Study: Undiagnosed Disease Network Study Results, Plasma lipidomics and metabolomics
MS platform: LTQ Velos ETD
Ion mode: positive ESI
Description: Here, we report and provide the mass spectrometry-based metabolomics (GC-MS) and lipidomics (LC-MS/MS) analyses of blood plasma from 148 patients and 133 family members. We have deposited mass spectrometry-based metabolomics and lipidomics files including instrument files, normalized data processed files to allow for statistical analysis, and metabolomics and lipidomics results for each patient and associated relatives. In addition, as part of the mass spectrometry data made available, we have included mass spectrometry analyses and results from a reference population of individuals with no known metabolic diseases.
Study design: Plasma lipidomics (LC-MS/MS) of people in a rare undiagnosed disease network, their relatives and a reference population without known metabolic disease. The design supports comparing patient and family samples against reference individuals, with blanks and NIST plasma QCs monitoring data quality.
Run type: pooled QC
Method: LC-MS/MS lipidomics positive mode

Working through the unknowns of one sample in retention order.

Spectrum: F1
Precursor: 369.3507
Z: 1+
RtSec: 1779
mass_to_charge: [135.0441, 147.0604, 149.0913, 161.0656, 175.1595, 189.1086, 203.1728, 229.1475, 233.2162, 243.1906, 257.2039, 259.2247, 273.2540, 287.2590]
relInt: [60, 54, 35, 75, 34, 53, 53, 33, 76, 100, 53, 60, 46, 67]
Ion formula C27H45+; adduct and structure open. This scan alone may not settle the call. Much of the strong signal is not assigned to this ion.

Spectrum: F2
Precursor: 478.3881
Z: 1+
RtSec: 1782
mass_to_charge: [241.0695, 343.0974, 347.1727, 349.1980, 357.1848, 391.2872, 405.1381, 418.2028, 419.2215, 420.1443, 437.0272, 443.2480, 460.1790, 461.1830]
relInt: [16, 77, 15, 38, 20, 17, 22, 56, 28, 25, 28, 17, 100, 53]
Tentative composition C29H52NO4+. Much of the strong signal is not assigned to this ion.

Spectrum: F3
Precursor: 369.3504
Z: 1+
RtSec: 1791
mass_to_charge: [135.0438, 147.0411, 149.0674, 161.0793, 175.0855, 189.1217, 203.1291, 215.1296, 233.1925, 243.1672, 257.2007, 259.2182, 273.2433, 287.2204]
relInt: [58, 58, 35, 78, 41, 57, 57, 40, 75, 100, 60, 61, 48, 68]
Ion formula C27H45+; adduct and structure open. This scan alone may not settle the call. Much of the strong signal is not assigned to this ion.

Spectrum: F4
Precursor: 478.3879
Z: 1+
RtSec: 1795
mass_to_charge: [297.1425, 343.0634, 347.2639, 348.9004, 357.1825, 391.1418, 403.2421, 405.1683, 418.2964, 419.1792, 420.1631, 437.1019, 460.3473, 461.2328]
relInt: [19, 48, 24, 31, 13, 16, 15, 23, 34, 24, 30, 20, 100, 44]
Tentative composition C29H52NO4+. Much of the strong signal is not assigned to this ion.

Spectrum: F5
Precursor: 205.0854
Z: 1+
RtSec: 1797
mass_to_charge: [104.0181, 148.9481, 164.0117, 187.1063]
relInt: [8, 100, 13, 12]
Ion formula C12H13O3+; adduct and structure open. This scan alone may not settle the call. Much of the strong signal is not assigned to this ion.

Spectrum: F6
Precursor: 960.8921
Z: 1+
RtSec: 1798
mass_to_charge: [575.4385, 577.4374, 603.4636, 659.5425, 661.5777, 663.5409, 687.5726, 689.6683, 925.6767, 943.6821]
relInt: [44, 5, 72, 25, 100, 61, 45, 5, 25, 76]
C61H118NO6+; most likely C61H114O6 as [M+NH4]+. No structure assigned. Much of the strong signal is not assigned to this ion.

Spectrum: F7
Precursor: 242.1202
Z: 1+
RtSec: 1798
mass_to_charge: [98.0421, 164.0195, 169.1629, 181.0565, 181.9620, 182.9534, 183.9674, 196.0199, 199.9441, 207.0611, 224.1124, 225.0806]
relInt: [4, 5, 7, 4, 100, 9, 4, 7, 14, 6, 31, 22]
Tentative composition C12H20NO2S+. This scan alone may not settle the call. Much of the strong signal is not assigned to this ion.

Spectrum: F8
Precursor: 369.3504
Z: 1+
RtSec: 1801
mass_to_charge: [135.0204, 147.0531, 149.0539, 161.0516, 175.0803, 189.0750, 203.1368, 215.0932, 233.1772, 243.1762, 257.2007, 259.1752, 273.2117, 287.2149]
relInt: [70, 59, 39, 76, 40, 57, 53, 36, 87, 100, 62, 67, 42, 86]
Ion formula C27H45+; adduct and structure open. This scan alone may not settle the call. Much of the strong signal is not assigned to this ion.

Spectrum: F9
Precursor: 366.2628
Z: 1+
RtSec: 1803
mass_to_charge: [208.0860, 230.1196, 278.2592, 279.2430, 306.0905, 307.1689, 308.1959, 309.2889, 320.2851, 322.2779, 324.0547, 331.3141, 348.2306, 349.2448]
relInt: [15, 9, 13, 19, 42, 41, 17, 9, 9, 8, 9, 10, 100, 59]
Tentative composition C21H36NO4+. Much of the strong signal is not assigned to this ion.

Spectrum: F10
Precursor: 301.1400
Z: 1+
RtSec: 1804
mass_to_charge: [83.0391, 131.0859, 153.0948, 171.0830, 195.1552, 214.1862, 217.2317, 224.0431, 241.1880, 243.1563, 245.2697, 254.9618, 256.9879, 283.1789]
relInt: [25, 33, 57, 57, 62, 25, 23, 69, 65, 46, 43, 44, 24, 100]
Tentative composition C16H22NaO4+. This scan alone may not settle the call. Much of the strong signal is not assigned to this ion.

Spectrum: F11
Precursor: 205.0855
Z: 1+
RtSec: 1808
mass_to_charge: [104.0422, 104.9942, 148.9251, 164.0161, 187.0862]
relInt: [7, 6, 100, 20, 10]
Tentative composition C12H13O3+. This scan alone may not settle the call. Much of the strong signal is not assigned to this ion.

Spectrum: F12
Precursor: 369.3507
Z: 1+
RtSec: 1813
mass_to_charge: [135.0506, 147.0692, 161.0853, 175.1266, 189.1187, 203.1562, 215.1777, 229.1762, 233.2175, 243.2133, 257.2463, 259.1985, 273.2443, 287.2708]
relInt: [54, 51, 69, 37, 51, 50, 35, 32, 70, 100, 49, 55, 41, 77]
Tentative composition C27H45+. This scan alone may not settle the call. Much of the strong signal is not assigned to this ion.

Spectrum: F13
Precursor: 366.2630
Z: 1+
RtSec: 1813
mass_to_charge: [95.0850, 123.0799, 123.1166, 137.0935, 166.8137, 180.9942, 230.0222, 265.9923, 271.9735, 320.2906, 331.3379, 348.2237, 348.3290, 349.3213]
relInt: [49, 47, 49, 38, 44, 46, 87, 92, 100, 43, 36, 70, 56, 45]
Tentative composition C21H36NO4+.

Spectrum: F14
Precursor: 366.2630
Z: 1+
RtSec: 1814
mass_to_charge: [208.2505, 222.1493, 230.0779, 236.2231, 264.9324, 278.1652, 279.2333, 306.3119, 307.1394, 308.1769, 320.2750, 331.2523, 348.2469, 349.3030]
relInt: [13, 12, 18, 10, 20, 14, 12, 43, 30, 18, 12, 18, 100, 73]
Tentative composition C21H36NO4+. Much of the strong signal is not assigned to this ion.

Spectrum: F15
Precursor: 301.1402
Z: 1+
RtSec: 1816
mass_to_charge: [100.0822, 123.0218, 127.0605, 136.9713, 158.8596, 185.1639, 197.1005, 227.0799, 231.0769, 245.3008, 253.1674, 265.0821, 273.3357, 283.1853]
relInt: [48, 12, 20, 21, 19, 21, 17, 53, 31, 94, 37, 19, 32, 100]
Tentative composition C16H22NaO4+. This scan alone may not settle the call. Much of the strong signal is not assigned to this ion.
